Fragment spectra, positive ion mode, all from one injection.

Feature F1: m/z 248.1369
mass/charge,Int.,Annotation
70.065,42.5,C4H8N+ (loss of C7H11N2NaO2)
72.081,19.1,C4H10N+ (loss of C7H9N2NaO2)
86.096,4.6,C5H12N+ (loss of C6H7N2NaO2)
115.109,3.4,
120.081,46.8,C8H10N+ (loss of C3H9N2NaO2)
121.083,3.9,
178.059,20.8,C6H9N3NaO2+ (loss of C5H10)
248.137,100.0,C11H19N3NaO2+ (precursor)
Which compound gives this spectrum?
Best ion formula, uncertain: C11H19N3NaO2+. This scan alone may not settle the call. tR 3.3 min.

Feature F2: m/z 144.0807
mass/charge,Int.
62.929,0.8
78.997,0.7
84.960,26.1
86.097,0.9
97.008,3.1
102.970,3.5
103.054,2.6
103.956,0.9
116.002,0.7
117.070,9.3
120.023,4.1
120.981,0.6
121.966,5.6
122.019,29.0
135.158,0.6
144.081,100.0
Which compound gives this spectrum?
Composition C10H10N+; not identified further. May be an in-source fragment. tR 3.3 min.

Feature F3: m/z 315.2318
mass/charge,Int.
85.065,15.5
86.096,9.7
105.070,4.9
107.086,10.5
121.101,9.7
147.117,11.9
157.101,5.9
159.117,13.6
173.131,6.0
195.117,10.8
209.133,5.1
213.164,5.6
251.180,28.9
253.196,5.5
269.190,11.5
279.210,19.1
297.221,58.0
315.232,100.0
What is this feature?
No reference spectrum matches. No confident formula. Mass differences fit H2O to 297.221, 2 H2O to 279.210, C2H6O to 269.190. Low-mass fragments fit 159.117 C12H15+, 157.101 C12H13+, 147.117 C11H15+, 121.101 C9H13+, 107.086 C8H11+, 105.070 C8H9+, 86.096 C5H12N+, 85.065 C5H9O+. tR 3.3 min.

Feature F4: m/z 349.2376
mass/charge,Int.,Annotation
81.070,4.2,C6H9+
107.086,5.0,C8H11+
121.101,3.9,C9H13+
133.101,4.8,C10H13+
135.117,4.4,C10H15+
145.101,4.7,C11H13+
147.117,4.6,C11H15+
159.117,6.5,C12H15+ (loss of C9H18O4)
187.112,4.0,C13H15O+ (loss of C8H18O3)
241.195,7.2,C18H25+ (loss of C3H8O4)
267.211,4.8,C20H27+ (loss of CH6O4)
283.205,11.7,C20H27O+ (loss of CH6O3)
285.221,6.3,C20H29O+ (loss of CH2O2 + H2O)
295.205,12.9,C21H27O+ (loss of 3 H2O)
301.216,8.7,C20H29O2+ (loss of CH4O2)
313.215,7.4,C21H29O2+ (loss of 2 H2O)
331.226,7.7,C21H31O3+ (loss of H2O)
349.237,100.0,C21H33O4+ (precursor)
Annotation?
Tentatively Alfadolone, CC12CC(=O)C3C(CCC4CC(O)CCC43C)C1CCC2C(=O)CO (C21H32O4, [M+H]+). tR 3.3 min.
Candidates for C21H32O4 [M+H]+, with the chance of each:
Alfadolone, CC12CC(=O)C3C(CCC4CC(O)CCC43C)C1CCC2C(=O)CO (61%)
CC(=O)C1(O)CCC2C3CCC4CC(O)CCC4(C)C3C(=O)CC21C (7%)
CC12CCCCC1CCC1C2C2CC3(C(O)O2)C(C(=O)CO)CCC13 (5%)
CC12CCC(O)CC1CCC1C2C(=O)CC2(C)C1CCC(=O)C2(C)O (4%)
none of these (23%)

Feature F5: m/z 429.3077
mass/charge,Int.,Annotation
70.066,6.0,C4H8N+
72.081,4.6,C4H10N+
84.081,3.7,
86.096,100.0,C5H12N+
157.135,24.4,
185.129,21.0,
245.187,20.1,C12H25N2O3+ (loss of C9H16N2O2)
371.219,6.8,
380.238,4.2,
389.230,64.3,
Annotation?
Best ion formula, uncertain: C21H41N4O5+. tR 3.3 min.

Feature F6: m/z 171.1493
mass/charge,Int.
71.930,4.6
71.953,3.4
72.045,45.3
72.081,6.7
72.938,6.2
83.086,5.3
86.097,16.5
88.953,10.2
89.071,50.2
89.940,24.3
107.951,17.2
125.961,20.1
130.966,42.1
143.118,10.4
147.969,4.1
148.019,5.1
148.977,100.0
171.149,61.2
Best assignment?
Best ion formula, uncertain: C9H19N2O+. Much of the strong signal is not assigned to this ion. tR 3.3 min.

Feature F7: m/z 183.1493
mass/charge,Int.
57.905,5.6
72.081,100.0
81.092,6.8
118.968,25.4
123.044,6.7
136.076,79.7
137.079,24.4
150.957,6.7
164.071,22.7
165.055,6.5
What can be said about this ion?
Composition C10H19N2O+; not identified further. Much of the strong signal is not assigned to this ion. tR 3.4 min.

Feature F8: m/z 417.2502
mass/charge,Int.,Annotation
50.991,5.6,
60.012,6.8,
70.065,16.4,C4H8N+
72.081,63.5,C4H10N+
82.899,7.2,
86.097,68.8,C5H12N+
99.091,8.6,C5H11N2+
127.086,100.0,C6H11N2O+
132.081,30.2,C9H10N+
159.092,37.2,C10H11N2+
187.087,47.3,C11H11N2O+
221.824,8.4,
255.209,8.3,
258.160,33.7,C15H20N3O+ (loss of C7H13NO3)
286.155,42.9,C16H20N3O2+ (loss of C6H13NO2)
301.155,13.9,C17H21N2O3+ (loss of C5H12N2O)
What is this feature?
[M+H]+ of C22H32N4O4; a weak lead is CCC(C)C(NC(=O)C(Cc1c[nH]c2ccccc12)NC(=O)C(N)C(C)C)C(=O)O or something close to it. Class: Polypeptides. tR 3.4 min.

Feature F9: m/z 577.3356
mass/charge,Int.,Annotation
70.065,12.1,C4H8N+
72.081,26.6,C4H10N+
86.097,29.9,C5H12N+
120.081,100.0,C8H10N+
120.873,3.1,
143.118,31.0,C7H15N2O+
147.829,3.7,
171.113,29.8,C8H15N2O2+
177.102,16.2,C10H13N2O+
197.128,5.5,C10H17N2O2+
205.098,5.5,C11H13N2O2+
245.165,5.9,C15H21N2O+
256.128,5.1,C11H18N3O4+
273.159,3.7,
276.134,19.5,C14H18N3O3+
279.171,13.6,C15H23N2O3+
299.172,11.4,C13H23N4O4+
490.310,4.1,
Annotation?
Likely formula C28H44N6O7 ([M+H]+, ion C28H45N6O7+). tR 3.4 min.

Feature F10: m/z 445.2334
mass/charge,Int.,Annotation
70.066,1.9,
72.081,57.5,C4H10N+
86.097,15.0,C5H12N+
120.081,1.3,
137.060,55.3,C8H9O2+
173.129,4.6,C8H17N2O2+
179.071,17.2,C10H11O3+
186.237,1.1,
249.159,4.7,C14H21N2O2+ (loss of C10H12O4)
250.144,100.0,C14H20NO3+ (loss of C10H13NO3)
251.146,10.2,
267.170,75.2,C14H23N2O3+ (loss of C10H10O3)
268.173,5.1,
295.139,1.0,
411.989,1.2,
424.155,1.2,
443.368,1.1,
445.232,15.0,C24H33N2O6+ (precursor)
Best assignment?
Tentatively JBIR-94, COc1cc(CCC(=O)NCCCCNC(=O)CCc2ccc(O)c(OC)c2)ccc1O (C24H32N2O6, [M+H]+). Class: Phenols. tR 3.4 min.
Candidates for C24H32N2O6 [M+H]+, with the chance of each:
JBIR-94, COc1cc(CCC(=O)NCCCCNC(=O)CCc2ccc(O)c(OC)c2)ccc1O (70%)
none of these (30%)

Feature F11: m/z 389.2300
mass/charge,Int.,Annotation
86.097,1.0,
371.219,30.3,C21H32NaO4+ (loss of H2O)
372.221,3.2,
389.230,100.0,C21H34NaO5+ (precursor)
Identity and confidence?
Tentatively Arbaprostil, CCCCCC(C)(O)C=CC1C(O)CC(=O)C1CC=CCCCC(=O)O (C21H34O5, [M+Na]+). Class: Fatty Acyls. tR 3.4 min.
Candidates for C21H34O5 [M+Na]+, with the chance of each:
Arbaprostil, CCCCCC(C)(O)C=CC1C(O)CC(=O)C1CC=CCCCC(=O)O (68%)
Prostaglandin E2 methyl ester, CCCCCC(O)C=CC1C(O)CC(=O)C1CC=CCCCC(=O)OC (4%)
none of these (28%)

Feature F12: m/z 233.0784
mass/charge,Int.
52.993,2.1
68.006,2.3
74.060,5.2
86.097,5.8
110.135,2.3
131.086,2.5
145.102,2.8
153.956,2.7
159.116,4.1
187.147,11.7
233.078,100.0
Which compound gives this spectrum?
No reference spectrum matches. No confident formula. Low-mass fragments fit 86.097 C5H12N+, 74.060 C3H8NO+. tR 3.4 min.

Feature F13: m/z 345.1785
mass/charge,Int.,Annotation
64.977,3.0,
70.066,3.5,
85.065,5.3,C5H9O+
113.920,4.8,
162.089,4.5,C8H13NNaO+ (loss of C9H13NO3)
178.083,5.6,C8H13NNaO2+ (loss of C9H13NO2)
190.084,25.1,C9H13NNaO2+ (loss of C8H13NO2)
202.084,8.1,C10H13NNaO2+ (loss of C7H13NO2)
327.167,100.0,C17H24N2NaO3+ (loss of H2O)
328.172,13.8,
345.177,55.7,C17H26N2NaO4+ (precursor)
Annotation?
Best ion formula, uncertain: C17H26N2NaO4+. This scan alone may not settle the call. tR 3.4 min.

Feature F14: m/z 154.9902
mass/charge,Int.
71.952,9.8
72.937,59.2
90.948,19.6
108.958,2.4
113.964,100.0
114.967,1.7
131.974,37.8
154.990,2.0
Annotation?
Reads as inorganic or metal-containing ion. tR 3.4 min.

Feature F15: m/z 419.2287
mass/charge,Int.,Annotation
60.085,5.6,
72.081,10.1,C4H10N+
84.081,9.5,C5H10N+
86.096,12.4,C5H12N+
113.071,8.0,C5H9N2O+
120.081,100.0,C8H10N+
145.817,7.8,
200.071,8.2,C12H10NO2+
260.138,28.6,
412.667,8.2,
Best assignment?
Likely formula C21H30N4O5 ([M+H]+, ion C21H31N4O5+). This ion alone may not settle the call. tR 3.4 min.

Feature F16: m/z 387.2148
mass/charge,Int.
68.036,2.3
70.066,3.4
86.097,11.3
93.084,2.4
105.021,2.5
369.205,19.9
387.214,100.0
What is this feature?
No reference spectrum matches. Formula candidates: C22H28N4NaO+ (score 0.12, explains 89%). Mass differences fit H2O to 369.205. Low-mass fragments fit 86.097 C5H12N+, 70.066 C4H8N+. tR 3.5 min.

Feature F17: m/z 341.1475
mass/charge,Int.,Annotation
51.955,4.7,
67.885,4.9,
70.066,7.6,C4H8N+
75.050,5.0,
86.097,22.8,C5H12N+
191.074,6.0,
204.247,6.4,
208.936,5.5,
217.071,60.8,C10H12NNaO3+•
221.062,5.8,
295.297,6.0,
341.147,100.0,C17H22N2NaO4+ (precursor)
What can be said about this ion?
Best ion formula, uncertain: C17H22N2NaO4+. This scan alone may not settle the call. tR 3.5 min.

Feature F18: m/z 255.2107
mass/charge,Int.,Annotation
84.960,6.6,
107.086,6.5,C8H11+ (loss of C11H16)
121.101,4.7,C9H13+ (loss of C10H14)
145.101,7.4,C11H13+ (loss of C8H14)
159.117,9.4,C12H15+ (loss of C7H12)
171.117,4.9,C13H15+ (loss of C6H12)
173.132,14.7,C13H17+ (loss of C6H10)
185.132,4.3,C14H17+ (loss of C5H10)
231.107,4.6,
232.928,19.4,
255.211,100.0,C19H27+ (precursor)
Which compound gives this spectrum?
Composition C19H27+; not identified further. tR 3.5 min.
Candidates, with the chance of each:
Androsterone, CC12CCC3C(CCC4CC(O)CCC43C)C1CCC2=O as [M+H-2H2O]+ (27%)
CC12C=CCC1C1C(O)CC3CC(O)CCC3(C)C1CC2 as [M+H-2H2O]+ (18%)
CC12C=CCC=C1CCC1C2=CCC2(C)CCCC12 as [M+H]+ (4%)
Cetadiol, CC12CCC3C(CC=C4CC(O)CCC43C)C1CC(O)C2 as [M+H-2H2O]+ (3%)
none of these (48%)

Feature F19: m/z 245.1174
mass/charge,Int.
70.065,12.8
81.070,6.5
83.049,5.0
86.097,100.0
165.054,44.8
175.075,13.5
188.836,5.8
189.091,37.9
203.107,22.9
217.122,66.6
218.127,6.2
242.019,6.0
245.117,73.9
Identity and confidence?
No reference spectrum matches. No confident formula. Mass differences fit CO to 217.122, C2H2O to 203.107. Low-mass fragments fit 86.097 C5H12N+, 81.070 C6H9+, 70.065 C4H8N+. tR 3.5 min.

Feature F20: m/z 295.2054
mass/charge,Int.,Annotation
64.922,5.3,
69.070,5.6,C5H9+
74.023,4.6,
81.070,27.1,C6H9+
85.065,7.2,C5H9O+
95.086,23.6,C7H11+
107.085,9.5,C8H11+ (loss of C13H16O)
109.101,5.6,C8H13+ (loss of C13H14O)
119.085,5.2,C9H11+ (loss of C12H16O)
121.101,11.7,C9H13+ (loss of C12H14O)
135.116,6.5,C10H15+ (loss of C11H12O)
136.076,18.7,
169.101,5.6,C13H13+ (loss of C8H14O)
181.006,5.2,
239.143,8.3,C17H19O+ (loss of C4H8)
277.218,9.5,
295.205,100.0,C21H27O+ (precursor)
What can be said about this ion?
Tentatively dydrogesterone, CC(=O)C1CCC2C3C=CC4=CC(=O)CCC4(C)C3CCC12C (C21H28O2, [M+H-H2O]+). This scan alone may not settle the call. tR 3.6 min.
Candidates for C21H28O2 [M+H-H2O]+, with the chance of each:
dydrogesterone, CC(=O)C1CCC2C3C=CC4=CC(=O)CCC4(C)C3CCC12C (67%)
C=C=C1C(=O)CCC2(C)C1CCC1C3CCC(=O)C3(C)CCC12 (5%)
Tibolone, C#CC1(O)CCC2C3C(C)CC4=C(CCC(=O)C4)C3CCC21C (4%)
none of these (24%)

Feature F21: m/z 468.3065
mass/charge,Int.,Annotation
70.066,5.9,C4H8N+
86.096,9.1,C5H12N+
88.907,5.2,
110.071,81.1,C5H8N3+
156.077,100.0,C6H10N3O2+
220.912,5.3,
344.173,7.2,
390.965,5.7,
399.835,5.7,
459.234,6.1,
468.306,28.5,C24H42N3O6+ (precursor)
What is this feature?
Composition C24H42N3O6+; not identified further. This scan alone may not settle the call. tR 3.6 min.

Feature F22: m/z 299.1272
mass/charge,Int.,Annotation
95.028,6.2,
107.049,82.8,C7H7O+ (loss of C11H12O3)
133.065,100.0,C9H9O+ (loss of C9H10O3)
134.068,9.6,
179.034,10.9,C9H7O4+ (loss of C9H12)
183.171,5.5,
200.062,7.2,
206.833,6.2,
263.107,14.7,C18H15O2+ (loss of 2 H2O)
271.944,6.1,
281.117,11.7,C18H17O3+ (loss of H2O)
296.355,6.5,
299.124,8.4,C18H19O4+ (precursor)
What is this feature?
[M+H]+ of C18H18O4; probably Enterolactone, O=C1OCC(Cc2cccc(O)c2)C1Cc1cccc(O)c1 or a near isomer. Class: Furanoid lignans. tR 3.6 min.
Candidates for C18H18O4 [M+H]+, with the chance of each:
Enterolactone, O=C1OCC(Cc2cccc(O)c2)C1Cc1cccc(O)c1 (44%)
none of these (56%)

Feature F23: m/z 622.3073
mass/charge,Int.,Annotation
86.097,77.1,C5H12N+
88.039,3.3,
101.071,5.0,C4H9N2O+
120.081,18.0,C8H10N+
132.102,13.5,C6H14NO2+
166.087,6.0,C9H12NO2+
183.114,3.3,
187.144,44.3,C9H19N2O2+
201.123,100.0,C9H17N2O3+
215.139,17.7,C10H19N2O3+
229.119,37.7,C10H17N2O4+
231.112,3.2,
235.105,3.3,
249.123,3.6,
279.170,12.3,C15H23N2O3+
344.147,34.8,
344.183,5.3,
607.640,3.7,
Identity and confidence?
Likely formula C29H43N5O10 ([M+H]+, ion C29H44N5O10+). tR 3.6 min.

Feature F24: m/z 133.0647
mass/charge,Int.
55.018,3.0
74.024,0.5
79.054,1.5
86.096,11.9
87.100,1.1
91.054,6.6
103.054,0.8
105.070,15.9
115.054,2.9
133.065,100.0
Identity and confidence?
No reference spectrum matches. No confident formula. Mass differences fit H2O to 115.054, CO to 105.070, C2H2O to 91.054, C6H6 to 55.018. Low-mass fragments fit 115.054 C9H7+, 105.070 C8H9+, 103.054 C8H7+, 91.054 C7H7+, 86.096 C5H12N+, 79.054 C6H7+, 55.018 C3H3O+. tR 3.6 min.

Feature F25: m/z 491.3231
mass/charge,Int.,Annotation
58.074,6.6,
72.081,39.1,C4H10N+
86.096,100.0,C5H12N+
120.081,59.7,C8H10N+
125.107,10.6,C7H13N2+
185.165,66.6,C10H21N2O+
208.945,7.1,
213.160,41.4,C11H21N2O2+
262.746,7.7,
279.142,7.0,
279.171,38.5,C15H23N2O3+
Identity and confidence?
[M+H]+ of C26H42N4O5; a weak lead is CC(C)CC(N)C(=O)NC(CC(C)C)C(=O)NC(C(=O)NC(Cc1ccccc1)C(=O)O)C(C)C or something close to it. Class: Polypeptides. tR 3.7 min.

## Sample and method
Source: Rattus norvegicus
Instrument: Q Exactive
Run details: method: C18 reverse phase, positive mode, Q Exactive; material: cecum; setting: site NY; extract: 50% MeOH
Dataset: CMI - SEED - Cecum Metabolomics
Accession: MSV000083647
